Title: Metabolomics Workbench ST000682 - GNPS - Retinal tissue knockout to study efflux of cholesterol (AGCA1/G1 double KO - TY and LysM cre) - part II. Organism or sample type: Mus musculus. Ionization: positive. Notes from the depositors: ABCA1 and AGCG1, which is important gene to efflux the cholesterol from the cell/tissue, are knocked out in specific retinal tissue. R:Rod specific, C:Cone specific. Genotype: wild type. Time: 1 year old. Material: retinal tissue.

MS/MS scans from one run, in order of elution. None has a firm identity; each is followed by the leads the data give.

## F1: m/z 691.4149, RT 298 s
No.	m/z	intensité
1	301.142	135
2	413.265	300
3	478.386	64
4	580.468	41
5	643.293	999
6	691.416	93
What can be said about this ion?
Best ion formula, uncertain: C40H60NaO8+. A better scan would help confirm this. Much of the strong signal is not assigned to this ion.

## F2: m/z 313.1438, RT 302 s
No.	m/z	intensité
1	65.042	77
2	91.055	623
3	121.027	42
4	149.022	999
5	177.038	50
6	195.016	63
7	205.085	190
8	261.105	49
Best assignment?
Tentatively Benzyl butyl phthalate, CCCCOC(=O)c1ccccc1C(=O)OCc1ccccc1 or a related isomer (C19H20O4, [M+H]+). A better scan would help confirm this. Estimated probability 0.68.
Possible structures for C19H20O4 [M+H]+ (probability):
- Benzyl butyl phthalate, CCCCOC(=O)c1ccccc1C(=O)OCc1ccccc1 (0.31)
- 1-O-butyl 2-O-(3-methylphenyl) benzene-1,2-dicarboxylate, CCCCOC(=O)c1ccccc1C(=O)Oc1cccc(C)c1 (0.05)
- 1-O-butyl 2-O-(2-methylphenyl) benzene-1,2-dicarboxylate, CCCCOC(=O)c1ccccc1C(=O)Oc1ccccc1C (0.03)
- none of these (0.61)
Peaks:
- 149.022 C8H5O3+

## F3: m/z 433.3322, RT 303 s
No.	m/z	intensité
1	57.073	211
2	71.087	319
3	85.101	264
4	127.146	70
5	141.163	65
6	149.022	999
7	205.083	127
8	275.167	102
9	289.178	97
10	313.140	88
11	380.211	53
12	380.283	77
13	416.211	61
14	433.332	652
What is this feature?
Ion formula C27H45O4+; adduct and structure open. A better scan would help confirm this.

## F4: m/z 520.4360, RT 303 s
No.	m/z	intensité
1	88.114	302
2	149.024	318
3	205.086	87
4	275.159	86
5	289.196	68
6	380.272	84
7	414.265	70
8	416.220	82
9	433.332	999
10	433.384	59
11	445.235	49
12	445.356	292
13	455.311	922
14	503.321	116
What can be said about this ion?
Best ion formula, uncertain: C32H58NO4+. Estimated probability 0.55.
Peaks:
- 445.356 C28H47NO3+•
- 433.332 C27H45O4+ (C5H13N lost)
- 205.086 C12H13O3+
- 149.024 C8H5O3+

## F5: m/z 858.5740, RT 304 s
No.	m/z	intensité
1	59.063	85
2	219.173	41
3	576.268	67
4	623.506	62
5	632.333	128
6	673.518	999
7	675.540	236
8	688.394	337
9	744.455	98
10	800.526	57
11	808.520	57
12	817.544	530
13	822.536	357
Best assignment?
Best ion formula, uncertain: C50H76N5O7+. Another ion of the same compound would help confirm this. Estimated probability 0.54.
Peaks:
- 817.544 C48H73N4O7+ (C2H3N lost)
- 800.526 C48H70N3O7+ (C2H6N2 lost)
- 744.455 C44H62N3O7+
- 688.394 C40H54N3O7+
- 632.333 C36H46N3O7+
- 576.268 C32H38N3O7+

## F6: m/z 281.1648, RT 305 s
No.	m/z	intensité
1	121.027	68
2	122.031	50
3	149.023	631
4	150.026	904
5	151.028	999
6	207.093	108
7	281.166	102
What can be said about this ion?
Best ion formula, uncertain: C16H23O4+. The selected precursor is its M+2 isotope peak.

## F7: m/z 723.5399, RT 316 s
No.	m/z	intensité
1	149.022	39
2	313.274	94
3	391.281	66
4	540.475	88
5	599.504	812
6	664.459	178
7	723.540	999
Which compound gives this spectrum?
Probably SM 34:2;O2, C39H77N2O6P, as [M+Na]+. Estimated probability 0.77.

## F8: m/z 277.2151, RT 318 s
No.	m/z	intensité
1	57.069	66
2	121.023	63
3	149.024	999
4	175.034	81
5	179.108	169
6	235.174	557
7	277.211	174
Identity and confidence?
Ion formula C18H29O2+; adduct and structure open. A better scan would help confirm this. Much of the strong signal is not assigned to this ion.

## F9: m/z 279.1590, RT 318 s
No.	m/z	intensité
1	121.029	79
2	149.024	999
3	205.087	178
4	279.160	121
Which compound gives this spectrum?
Tentatively Dibutyl phthalate, CCCCOC(=O)c1ccccc1C(=O)OCCCC or a related isomer (C16H22O4, [M+H]+). Estimated probability 0.52.
Possible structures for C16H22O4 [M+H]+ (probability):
- Octyl hydrogen phthalate, CCCCCCCCOC(=O)c1ccccc1C(=O)O (0.30)
- Dibutyl phthalate, CCCCOC(=O)c1ccccc1C(=O)OCCCC (0.17)
- Diisobutyl phthalate, CC(C)COC(=O)c1ccccc1C(=O)OCC(C)C (0.06)
- Butyl isobutyl phthalate, CCCCOC(=O)c1ccccc1C(=O)OCC(C)C (0.03)
- none of these (0.44)
Peaks:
- 279.160 C16H23O4+ (precursor)
- 205.087 C12H13O3+ (C4H10O lost)
- 149.024 C8H5O3+
- 121.029 C7H5O2+

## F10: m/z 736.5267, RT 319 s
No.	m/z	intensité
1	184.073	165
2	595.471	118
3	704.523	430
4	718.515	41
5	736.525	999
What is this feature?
Best ion formula, uncertain: C42H75NO7P+.

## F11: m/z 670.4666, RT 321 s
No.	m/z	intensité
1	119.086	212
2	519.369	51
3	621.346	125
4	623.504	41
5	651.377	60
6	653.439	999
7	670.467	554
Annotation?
C40H64NO7+; most likely C40H60O7 as [M+NH4]+. No structure assigned. Estimated probability 0.77.
Possible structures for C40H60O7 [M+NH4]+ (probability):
- CCCCCCCCCCCCCCCCCC(=O)OCC(O)C1OC(c2ccc(C)cc2)OC2COC(c3ccc(C)cc3)OC21 (0.30)
- CCCCCCCCCCCCCCCCCC(=O)OCC(O)C1OC(c2ccc(C)c(C)c2)OC2COC(c3ccccc3)OC21 (in silico) (0.03)
- CCCCCCCCCCCCCCCC(=O)OCC(O)C1OC(c2ccc(CC)cc2)OC2COC(c3ccc(CC)cc3)OC21 (in silico) (0.03)
- none of these (0.64)
Peaks:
- 670.467 C40H64NO7+ (precursor)
- 653.439 C40H61O7+ (NH3 lost)
- 519.369 C31H51O6+
- 119.086 C9H11+

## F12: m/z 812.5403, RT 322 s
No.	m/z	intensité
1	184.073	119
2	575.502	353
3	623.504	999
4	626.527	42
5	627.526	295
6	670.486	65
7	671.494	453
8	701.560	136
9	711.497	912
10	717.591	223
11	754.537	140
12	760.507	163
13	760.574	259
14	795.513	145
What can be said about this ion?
Best ion formula, uncertain: C44H79NO10P+. Likely class: Glycerophospholipids. Estimated probability 0.74.
Peaks:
- 795.513 C44H76O10P+ (NH3 lost)
- 760.507 C44H73O8P+•
- 754.537 C42H77NO8P+ (C2H2O2 lost)
- 717.591 C44H79NO6+•
- 711.497 C40H72O8P+
- 626.527 C37H73NO4P+
- 575.502 C37H67O4+
- 184.073 C5H15NO4P+

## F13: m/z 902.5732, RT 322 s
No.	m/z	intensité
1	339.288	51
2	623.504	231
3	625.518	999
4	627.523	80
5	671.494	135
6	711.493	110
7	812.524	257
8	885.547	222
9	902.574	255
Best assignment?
Best ion formula, uncertain: C47H85NO13P+. A better scan would help confirm this. Estimated probability 0.88.
Peaks:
- 902.574 C47H85NO13P+ (precursor)
- 885.547 C47H82O13P+ (NH3 lost)
- 812.524 C47H75NO8P+ (H10O5 lost)
- 339.288 C21H39O3+

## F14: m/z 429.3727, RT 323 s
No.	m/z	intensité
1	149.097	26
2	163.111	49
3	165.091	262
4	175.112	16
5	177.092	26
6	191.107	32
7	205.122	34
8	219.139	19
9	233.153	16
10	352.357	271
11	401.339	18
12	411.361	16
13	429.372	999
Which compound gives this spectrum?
Best ion formula, uncertain: C29H49O2+. Estimated probability 0.59.
Possible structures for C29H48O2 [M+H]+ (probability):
- CC(=CCCC(C)CCCC1(C)CCc2c(C)c(O)c(C)c(C)c2O1)CCCC(C)C (0.30)
- none of these (0.70)
Peaks:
- 429.372 C29H49O2+ (precursor)
- 411.361 C29H47O+ (H2O lost)
- 233.153 C15H21O2+
- 219.139 C14H19O2+
- 205.122 C13H17O2+
- 191.107 C12H15O2+
- 177.092 C11H13O2+
- 175.112 C12H15O+
- 165.091 C10H13O2+
- 163.111 C11H15O+
- 149.097 C10H13O+

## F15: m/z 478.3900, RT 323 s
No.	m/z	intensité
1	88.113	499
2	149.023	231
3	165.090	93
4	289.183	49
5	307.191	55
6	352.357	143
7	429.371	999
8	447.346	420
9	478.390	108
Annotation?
Best ion formula, uncertain: C29H52NO4+. Estimated probability 0.76.
Peaks:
- 478.390 C29H52NO4+ (precursor)
- 447.346 C28H47O4+ (CH5N lost)
- 352.357 C23H46NO+
- 307.191 C18H27O4+
- 149.023 C8H5O3+

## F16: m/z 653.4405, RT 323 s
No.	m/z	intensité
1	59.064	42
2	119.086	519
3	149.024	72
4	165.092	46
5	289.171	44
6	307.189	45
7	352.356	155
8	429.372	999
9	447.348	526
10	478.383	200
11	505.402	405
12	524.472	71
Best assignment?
Best ion formula, uncertain: C40H61O7+. Another ion of the same compound would help confirm this. Estimated probability 0.83.
Peaks:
- 505.402 C35H53O2+
- 478.383 C33H50O2+•
- 447.348 C28H47O4+
- 429.372 C29H49O2+
- 307.189 C18H27O4+
- 149.024 C8H5O3+
- 119.086 C9H11+

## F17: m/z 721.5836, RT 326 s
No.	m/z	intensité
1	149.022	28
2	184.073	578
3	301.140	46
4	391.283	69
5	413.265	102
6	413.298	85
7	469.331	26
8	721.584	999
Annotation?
C39H82N2O7P+; most likely C39H81N2O7P as [M+H]+. No structure assigned. Estimated probability 0.78.
Peaks:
- 721.584 C39H82N2O7P+ (precursor)
- 469.331 C23H50O7P+
- 413.265 C19H42O7P+
- 184.073 C5H15NO4P+

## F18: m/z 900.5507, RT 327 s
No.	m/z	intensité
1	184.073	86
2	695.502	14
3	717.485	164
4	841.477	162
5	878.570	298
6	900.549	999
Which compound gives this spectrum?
Best ion formula, uncertain: C52H80NNaO8P+. Estimated probability 0.78.
Peaks:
- 900.549 C52H80NNaO8P+ (precursor)
- 841.477 C49H71NaO8P+ (C3H9N lost)

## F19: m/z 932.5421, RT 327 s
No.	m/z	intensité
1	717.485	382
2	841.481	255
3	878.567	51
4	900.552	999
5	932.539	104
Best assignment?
Best ion formula, uncertain: C52H80NNaO10P+. Another ion of the same compound would help confirm this.

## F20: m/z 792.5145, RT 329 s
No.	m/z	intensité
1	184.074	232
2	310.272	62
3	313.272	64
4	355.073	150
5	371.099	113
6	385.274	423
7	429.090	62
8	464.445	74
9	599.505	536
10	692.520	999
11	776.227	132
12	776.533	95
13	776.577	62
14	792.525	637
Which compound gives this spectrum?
Best ion formula, uncertain: C44H75NO9P+. Estimated probability 0.56.
Peaks:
- 792.525 C44H75NO9P+ (precursor)
- 599.505 C39H67O4+
- 464.445 C30H58NO2+
- 385.274 C25H37O3+
- 355.073 C19H16O5P+
- 184.074 C5H15NO4P+

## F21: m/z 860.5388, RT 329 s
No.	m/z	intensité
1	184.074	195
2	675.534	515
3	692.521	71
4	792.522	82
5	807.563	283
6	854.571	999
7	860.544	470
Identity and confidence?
Best ion formula, uncertain: C46H80NNaO10P+. Another ion of the same compound would help confirm this. Much of the strong signal is not assigned to this ion.

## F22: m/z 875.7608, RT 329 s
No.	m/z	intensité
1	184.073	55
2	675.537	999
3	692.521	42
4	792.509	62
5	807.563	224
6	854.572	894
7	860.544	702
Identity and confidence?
Tentatively the lipid PC O-42:1 (C50H100NO7P, [M+NH4]+). Much of the strong signal is not assigned to this ion.

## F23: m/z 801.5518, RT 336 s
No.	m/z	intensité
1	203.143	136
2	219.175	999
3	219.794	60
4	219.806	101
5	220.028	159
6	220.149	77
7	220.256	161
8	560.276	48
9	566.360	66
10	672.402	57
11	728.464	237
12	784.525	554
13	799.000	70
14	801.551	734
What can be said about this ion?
[M+NH4]+ of C48H69N3O6; best candidate, uncertain: Irganox 3114, CC(C)(C)c1cc(Cn2c(=O)n(Cc3cc(C(C)(C)C)c(O)c(C(C)(C)C)c3)c(=O)n(Cc3cc(C(C)(C)C)c(O)c(C(C)(C)C)c3)c2=O)cc(C(C)(C)C)c1O. Estimated probability 0.66.
Possible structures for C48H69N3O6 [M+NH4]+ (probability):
- Irganox 3114, CC(C)(C)c1cc(Cn2c(=O)n(Cc3cc(C(C)(C)C)c(O)c(C(C)(C)C)c3)c(=O)n(Cc3cc(C(C)(C)C)c(O)c(C(C)(C)C)c3)c2=O)cc(C(C)(C)C)c1O (0.66)
- none of these (0.34)
Peaks:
- 801.551 C48H73N4O6+ (precursor)
- 784.525 C48H70N3O6+ (NH3 lost)
- 728.464 C44H62N3O6+ (C4H11N lost)
- 672.402 C40H54N3O6+
- 560.276 C32H38N3O6+
- 219.175 C15H23O+
- 203.143 C14H19O+

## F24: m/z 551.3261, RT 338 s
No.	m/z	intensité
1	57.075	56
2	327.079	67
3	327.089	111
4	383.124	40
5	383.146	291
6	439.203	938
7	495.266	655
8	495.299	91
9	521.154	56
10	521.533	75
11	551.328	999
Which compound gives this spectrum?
C34H48O4P+; most likely C34H47O4P as [M+H]+. No structure assigned. Likely class: Organic phosphoric acids and derivatives. A better scan would help confirm this. Estimated probability 0.81.
Possible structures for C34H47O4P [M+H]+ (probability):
- bis(2,4-ditert-butylphenyl) phenyl phosphate, CC(C)(C)c1ccc(OP(=O)(Oc2ccccc2)Oc2ccc(C(C)(C)C)cc2C(C)(C)C)c(C(C)(C)C)c1 (0.44)
- none of these (0.56)
Peaks:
- 551.328 C34H48O4P+ (precursor)
- 495.266 C30H40O4P+ (C4H8 lost)
- 439.203 C26H32O4P+
- 327.079 C18H16O4P+

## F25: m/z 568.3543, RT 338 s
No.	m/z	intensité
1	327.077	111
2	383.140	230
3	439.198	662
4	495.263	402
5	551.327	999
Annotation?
C34H51NO4P+; most likely C34H47O4P as [M+NH4]+. No structure assigned. Estimated probability 0.90.
Possible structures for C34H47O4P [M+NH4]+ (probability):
- bis(2,4-ditert-butylphenyl) phenyl phosphate, CC(C)(C)c1ccc(OP(=O)(Oc2ccccc2)Oc2ccc(C(C)(C)C)cc2C(C)(C)C)c(C(C)(C)C)c1 (0.22)
- CC(C)(C)c1ccc(OP(=O)(Oc2ccc(C(C)(C)C)cc2)Oc2ccc(C(C)(C)C)cc2C(C)(C)C)cc1 (in silico) (0.12)
- none of these (0.66)
Peaks:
- 551.327 C34H48O4P+ (NH3 lost)
- 383.140 C22H24O4P+
- 327.077 C18H16O4P+

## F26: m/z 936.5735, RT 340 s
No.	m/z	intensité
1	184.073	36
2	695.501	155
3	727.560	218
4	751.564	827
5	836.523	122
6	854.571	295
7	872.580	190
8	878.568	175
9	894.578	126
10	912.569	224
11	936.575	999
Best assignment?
Best ion formula, uncertain: C54H83NO10P+.

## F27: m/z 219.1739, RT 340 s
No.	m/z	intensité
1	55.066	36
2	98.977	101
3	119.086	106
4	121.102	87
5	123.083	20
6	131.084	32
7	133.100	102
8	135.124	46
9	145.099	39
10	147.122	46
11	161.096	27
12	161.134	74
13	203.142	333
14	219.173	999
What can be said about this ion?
Best ion formula, uncertain: C15H23O+. This spectrum alone may not be enough to confirm it.

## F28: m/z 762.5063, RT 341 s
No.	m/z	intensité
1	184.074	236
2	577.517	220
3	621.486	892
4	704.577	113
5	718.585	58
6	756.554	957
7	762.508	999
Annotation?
Best ion formula, uncertain: C43H73NO8P+.

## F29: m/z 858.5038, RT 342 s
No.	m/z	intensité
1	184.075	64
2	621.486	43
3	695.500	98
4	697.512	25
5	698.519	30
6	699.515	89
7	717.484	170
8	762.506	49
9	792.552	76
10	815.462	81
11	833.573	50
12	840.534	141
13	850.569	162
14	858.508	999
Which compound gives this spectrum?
Best ion formula, uncertain: C49H74NNaO8P+. A better scan would help confirm this.
